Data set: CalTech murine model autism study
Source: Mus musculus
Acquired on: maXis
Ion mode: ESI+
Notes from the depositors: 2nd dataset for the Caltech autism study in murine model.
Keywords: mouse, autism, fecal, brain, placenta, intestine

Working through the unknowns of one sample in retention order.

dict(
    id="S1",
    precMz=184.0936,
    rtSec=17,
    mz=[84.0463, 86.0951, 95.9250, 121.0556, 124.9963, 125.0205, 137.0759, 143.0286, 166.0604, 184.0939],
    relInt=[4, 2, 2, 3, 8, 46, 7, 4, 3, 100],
    assignment=["", "C5H12N+", "", "", "", "C4H6NaO3+", "", "", "", "precursor"]
)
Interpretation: Ion formula C7H15NNaO3+; adduct and structure open. A better scan would help confirm this. Confidence 0.91.
Possible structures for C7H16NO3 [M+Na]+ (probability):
Carnitine, C[N+](C)(C)CC(O)CC(=O)O: 0.20
not listed: 0.80

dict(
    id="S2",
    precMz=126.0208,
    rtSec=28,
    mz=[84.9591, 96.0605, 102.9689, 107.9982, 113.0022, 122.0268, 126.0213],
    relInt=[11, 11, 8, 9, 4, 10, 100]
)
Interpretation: Best ion formula, uncertain: C2H8NO3S+. A better scan would help confirm this.

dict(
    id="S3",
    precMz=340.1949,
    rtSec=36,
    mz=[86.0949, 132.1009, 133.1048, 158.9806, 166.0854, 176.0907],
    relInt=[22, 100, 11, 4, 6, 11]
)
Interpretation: Low-mass fragments fit 86.0949 C5H12N+. Often a marker: 86.0949 (leucine or isoleucine immonium); isomers are possible. Tentative formulas, best first: C14H30NO8+, score 0.30; C18H30NO3S+, score 0.15.

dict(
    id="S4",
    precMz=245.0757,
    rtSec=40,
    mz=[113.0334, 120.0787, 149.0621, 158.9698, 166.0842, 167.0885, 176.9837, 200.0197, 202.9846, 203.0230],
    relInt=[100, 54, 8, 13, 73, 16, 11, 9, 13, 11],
    assignment=["C4H5N2O2+", "C8H10N+", "", "", "", "", "", "", "", ""]
)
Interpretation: Best ion formula, uncertain: C9H13N2O6+. Confidence 0.65.

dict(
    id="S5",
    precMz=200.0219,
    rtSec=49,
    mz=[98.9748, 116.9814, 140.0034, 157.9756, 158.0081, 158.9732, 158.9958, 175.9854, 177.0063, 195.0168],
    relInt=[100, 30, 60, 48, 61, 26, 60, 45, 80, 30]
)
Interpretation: Likely calcium adduct ion: CaC6H10NO4+. Confidence 0.97.

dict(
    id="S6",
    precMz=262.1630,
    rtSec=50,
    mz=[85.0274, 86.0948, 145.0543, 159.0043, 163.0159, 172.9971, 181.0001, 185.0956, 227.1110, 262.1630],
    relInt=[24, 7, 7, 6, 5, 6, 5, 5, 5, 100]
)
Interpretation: Best ion formula, uncertain: C12H24NO5+. A better scan would help confirm this.

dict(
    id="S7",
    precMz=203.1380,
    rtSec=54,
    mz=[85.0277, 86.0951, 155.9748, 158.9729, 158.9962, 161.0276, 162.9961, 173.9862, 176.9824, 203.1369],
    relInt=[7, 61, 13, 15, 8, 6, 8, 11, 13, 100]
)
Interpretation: Best ion formula, uncertain: C9H19N2O3+.

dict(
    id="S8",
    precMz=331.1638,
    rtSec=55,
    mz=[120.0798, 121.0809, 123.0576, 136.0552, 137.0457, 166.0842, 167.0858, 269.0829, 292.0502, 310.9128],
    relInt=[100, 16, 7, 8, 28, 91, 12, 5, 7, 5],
    assignment=["C8H10N+ phenylalanine immonium", "", "", "", "", "C9H12NO2+", "", "", "", ""]
)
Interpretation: Likely Phenylalanine, NC(Cc1ccccc1)C(=O)O (C9H11NO2, [2M+H]+). Another ion of the same compound would help confirm this. Confidence 0.80.

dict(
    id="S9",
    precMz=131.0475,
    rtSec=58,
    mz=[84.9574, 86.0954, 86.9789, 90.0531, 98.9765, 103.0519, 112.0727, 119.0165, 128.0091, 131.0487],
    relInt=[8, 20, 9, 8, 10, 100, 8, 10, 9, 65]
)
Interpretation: Neutral losses: CO to 103.0519.

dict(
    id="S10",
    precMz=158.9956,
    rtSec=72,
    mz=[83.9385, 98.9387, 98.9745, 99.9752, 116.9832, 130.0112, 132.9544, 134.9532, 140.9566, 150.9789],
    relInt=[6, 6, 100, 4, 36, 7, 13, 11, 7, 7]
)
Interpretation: Likely inorganic or metal-containing ion. Confidence 0.80.

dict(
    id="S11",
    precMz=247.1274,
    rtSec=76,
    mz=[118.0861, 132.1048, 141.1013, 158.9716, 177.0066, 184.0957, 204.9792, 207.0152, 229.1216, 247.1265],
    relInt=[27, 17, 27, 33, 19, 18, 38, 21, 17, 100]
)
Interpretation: Ion formula C10H19N2O5+; adduct and structure open. A better scan would help confirm this. Some main peaks are unassigned, so the spectrum may be mixed.

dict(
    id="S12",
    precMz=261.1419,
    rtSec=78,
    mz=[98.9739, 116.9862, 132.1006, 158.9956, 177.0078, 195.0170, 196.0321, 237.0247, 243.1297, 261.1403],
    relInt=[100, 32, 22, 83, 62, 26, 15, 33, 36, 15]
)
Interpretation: Best ion formula, uncertain: C11H21N2O5+. The call may need more than this one scan. Some main peaks are unassigned, so the spectrum may be mixed.

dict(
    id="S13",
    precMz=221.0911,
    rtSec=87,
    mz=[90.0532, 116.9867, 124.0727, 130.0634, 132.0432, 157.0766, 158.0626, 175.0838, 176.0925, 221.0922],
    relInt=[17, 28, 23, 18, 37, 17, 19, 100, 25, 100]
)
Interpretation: Ion C11H13N2O3+, likely [M+H]+ of C11H12N2O3; structure open.

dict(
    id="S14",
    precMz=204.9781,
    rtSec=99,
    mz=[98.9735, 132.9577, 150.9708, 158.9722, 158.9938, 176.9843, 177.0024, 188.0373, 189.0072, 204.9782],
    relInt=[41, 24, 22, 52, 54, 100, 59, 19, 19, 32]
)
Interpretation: Likely inorganic or metal-containing ion. A better scan would help confirm this. Confidence 0.72.

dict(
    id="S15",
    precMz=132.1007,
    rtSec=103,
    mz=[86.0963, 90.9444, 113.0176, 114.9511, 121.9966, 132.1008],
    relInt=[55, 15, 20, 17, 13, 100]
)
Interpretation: Ion C6H14NO2+, likely [M+H]+ of C6H13NO2; structure open.
